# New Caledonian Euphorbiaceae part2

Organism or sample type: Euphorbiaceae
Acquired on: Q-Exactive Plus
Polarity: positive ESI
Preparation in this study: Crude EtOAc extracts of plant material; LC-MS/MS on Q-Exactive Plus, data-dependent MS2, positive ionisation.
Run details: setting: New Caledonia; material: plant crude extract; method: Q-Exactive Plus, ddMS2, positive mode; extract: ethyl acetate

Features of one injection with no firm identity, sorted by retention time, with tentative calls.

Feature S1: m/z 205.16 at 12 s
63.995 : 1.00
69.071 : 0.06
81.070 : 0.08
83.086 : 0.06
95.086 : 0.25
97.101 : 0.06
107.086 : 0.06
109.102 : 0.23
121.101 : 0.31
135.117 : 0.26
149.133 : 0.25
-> By mass alone: 149.133 C11H17+, 109.102 C8H13+, 95.086 C7H11+. Formula: undetermined. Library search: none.

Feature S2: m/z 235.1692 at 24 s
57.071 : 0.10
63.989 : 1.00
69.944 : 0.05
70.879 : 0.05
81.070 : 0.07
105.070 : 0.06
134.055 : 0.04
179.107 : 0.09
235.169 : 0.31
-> By mass alone: 105.070 C8H9+, 81.070 C6H9+. Formula: undetermined. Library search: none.

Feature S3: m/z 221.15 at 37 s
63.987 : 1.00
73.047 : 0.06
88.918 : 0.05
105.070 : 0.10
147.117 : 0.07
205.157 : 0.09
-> Formula: undetermined. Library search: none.

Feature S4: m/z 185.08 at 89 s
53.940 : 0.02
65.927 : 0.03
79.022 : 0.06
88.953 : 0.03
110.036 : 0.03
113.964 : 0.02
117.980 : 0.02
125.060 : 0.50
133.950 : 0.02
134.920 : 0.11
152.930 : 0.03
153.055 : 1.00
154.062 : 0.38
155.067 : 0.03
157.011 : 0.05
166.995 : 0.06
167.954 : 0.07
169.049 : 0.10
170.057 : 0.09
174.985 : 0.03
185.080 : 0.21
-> By mass alone: 153.055 C8H9O3+, 125.060 C7H9O2+. Formula: undetermined. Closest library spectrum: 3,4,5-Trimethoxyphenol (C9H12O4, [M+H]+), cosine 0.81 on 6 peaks; too weak to name it.

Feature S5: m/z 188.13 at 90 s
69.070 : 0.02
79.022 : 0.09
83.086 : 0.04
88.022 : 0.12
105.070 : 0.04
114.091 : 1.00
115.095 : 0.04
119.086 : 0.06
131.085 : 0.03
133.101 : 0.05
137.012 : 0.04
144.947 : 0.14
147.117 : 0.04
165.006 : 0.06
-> By mass alone: 119.086 C9H11+, 114.091 C6H12NO+. Formula: undetermined. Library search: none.

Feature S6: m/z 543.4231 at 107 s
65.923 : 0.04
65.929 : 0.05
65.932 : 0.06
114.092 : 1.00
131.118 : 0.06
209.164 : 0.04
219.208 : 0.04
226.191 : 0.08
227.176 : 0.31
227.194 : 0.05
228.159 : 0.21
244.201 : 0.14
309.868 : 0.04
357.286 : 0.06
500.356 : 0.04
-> By mass alone: 131.118 C6H15N2O+, 114.092 C6H12NO+. Formula: undetermined. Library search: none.

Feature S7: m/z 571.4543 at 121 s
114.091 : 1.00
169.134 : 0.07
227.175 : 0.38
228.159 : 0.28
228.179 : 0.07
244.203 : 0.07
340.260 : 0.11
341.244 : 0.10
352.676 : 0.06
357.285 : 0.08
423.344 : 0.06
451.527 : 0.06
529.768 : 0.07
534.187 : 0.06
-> By mass alone: 169.134 C9H17N2O+, 114.091 C6H12NO+. Formula: undetermined. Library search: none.

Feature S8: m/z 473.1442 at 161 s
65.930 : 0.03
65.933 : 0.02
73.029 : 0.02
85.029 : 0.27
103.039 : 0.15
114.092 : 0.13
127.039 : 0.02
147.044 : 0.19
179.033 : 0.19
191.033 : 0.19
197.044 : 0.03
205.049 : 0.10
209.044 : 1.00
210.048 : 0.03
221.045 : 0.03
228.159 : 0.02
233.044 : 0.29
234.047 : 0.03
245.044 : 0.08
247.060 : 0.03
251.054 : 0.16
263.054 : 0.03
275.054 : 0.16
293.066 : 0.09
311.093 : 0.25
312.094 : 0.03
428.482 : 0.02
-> By mass alone: 114.092 C6H12NO+, 103.039 C4H7O3+, 85.029 C4H5O2+. Formula: undetermined. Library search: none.

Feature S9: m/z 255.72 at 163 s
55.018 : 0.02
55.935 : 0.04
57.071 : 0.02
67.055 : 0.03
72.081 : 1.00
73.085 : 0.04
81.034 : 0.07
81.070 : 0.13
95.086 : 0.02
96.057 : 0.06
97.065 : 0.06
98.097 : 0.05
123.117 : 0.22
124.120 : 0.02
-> Formula: undetermined. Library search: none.

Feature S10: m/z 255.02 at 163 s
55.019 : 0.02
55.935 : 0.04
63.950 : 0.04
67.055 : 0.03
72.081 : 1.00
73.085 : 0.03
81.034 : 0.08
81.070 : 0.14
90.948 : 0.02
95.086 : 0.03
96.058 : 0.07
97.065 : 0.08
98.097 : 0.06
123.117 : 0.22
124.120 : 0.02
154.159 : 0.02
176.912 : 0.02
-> Formula: undetermined. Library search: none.

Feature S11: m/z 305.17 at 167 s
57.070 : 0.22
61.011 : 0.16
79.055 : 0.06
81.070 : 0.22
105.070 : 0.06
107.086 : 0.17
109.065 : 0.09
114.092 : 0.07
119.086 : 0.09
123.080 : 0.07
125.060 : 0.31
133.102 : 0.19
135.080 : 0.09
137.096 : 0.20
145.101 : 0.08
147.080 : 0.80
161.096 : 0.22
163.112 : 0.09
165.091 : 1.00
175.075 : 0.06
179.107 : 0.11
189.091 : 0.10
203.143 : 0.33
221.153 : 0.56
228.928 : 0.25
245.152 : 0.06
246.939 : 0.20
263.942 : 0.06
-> By mass alone: 125.060 C7H9O2+, 81.070 C6H9+, 57.070 C4H9+. Formula: undetermined. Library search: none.

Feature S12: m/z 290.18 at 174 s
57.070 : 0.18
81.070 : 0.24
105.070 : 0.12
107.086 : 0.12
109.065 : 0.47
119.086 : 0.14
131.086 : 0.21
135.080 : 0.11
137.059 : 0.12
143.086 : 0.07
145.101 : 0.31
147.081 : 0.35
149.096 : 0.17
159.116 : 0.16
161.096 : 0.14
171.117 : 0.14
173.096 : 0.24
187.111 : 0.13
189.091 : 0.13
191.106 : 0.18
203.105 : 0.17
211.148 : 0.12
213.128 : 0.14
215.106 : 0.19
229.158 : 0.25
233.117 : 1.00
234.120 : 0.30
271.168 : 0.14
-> By mass alone: 81.070 C6H9+, 57.070 C4H9+. Formula: undetermined. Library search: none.

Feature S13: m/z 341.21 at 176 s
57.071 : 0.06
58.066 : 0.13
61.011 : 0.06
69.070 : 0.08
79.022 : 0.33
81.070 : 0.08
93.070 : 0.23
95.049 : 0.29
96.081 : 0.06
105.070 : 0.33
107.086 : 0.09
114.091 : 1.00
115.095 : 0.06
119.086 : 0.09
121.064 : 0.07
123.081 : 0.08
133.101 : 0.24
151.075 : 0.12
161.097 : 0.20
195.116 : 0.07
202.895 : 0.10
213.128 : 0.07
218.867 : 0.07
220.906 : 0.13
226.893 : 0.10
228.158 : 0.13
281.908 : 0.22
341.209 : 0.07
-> By mass alone: 114.091 C6H12NO+, 105.070 C8H9+, 95.049 C6H7O+. Formula: undetermined. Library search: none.

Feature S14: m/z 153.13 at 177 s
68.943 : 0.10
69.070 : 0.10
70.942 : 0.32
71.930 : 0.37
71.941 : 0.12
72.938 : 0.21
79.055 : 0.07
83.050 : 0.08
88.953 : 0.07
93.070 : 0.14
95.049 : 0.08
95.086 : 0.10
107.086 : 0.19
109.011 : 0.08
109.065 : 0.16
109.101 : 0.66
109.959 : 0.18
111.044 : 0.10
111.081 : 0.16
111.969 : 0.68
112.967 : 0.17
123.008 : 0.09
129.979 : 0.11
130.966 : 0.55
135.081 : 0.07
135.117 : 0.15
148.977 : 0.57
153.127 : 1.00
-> Formula: undetermined. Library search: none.

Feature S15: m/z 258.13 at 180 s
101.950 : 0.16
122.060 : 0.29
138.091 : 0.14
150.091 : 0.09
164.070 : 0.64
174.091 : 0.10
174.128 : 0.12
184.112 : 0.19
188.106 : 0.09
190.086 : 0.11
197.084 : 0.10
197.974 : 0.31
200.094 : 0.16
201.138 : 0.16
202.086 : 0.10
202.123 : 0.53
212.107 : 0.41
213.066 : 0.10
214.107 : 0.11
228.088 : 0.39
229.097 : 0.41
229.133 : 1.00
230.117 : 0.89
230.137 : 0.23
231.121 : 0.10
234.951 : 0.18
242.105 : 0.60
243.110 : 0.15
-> By mass alone: 174.128 C12H16N+. Formula: undetermined. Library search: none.
